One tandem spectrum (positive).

MsmsSpectrum(spectrum="S1", selected_ion_mz=762.6604, charge="1+", peaks={261.2073: 26, 463.4390: 543, 465.4203: 688, 467.4088: (226, "C29H55O4+"), 489.4131: 37, 491.4361: 75, 493.4567: 21, 517.4448: (218, "C30H61O6+"), 519.4391: 35, 545.4957: (213, "C36H65O3+"), 547.5034: 45, 573.5309: 79, 575.5505: 36, 601.5668: 563, 727.6866: 189, 745.6835: 1000, 762.6666: (51, "C47H88NO6+ (precursor)")})
-> Tentative composition C47H88NO6+. A better scan would help confirm this. Eluted at 25.5 min.

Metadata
Mass spectrometer: LTQ Velos ETD
Run type: pooled QC
Method: LC-MS/MS lipidomics positive mode
Dataset: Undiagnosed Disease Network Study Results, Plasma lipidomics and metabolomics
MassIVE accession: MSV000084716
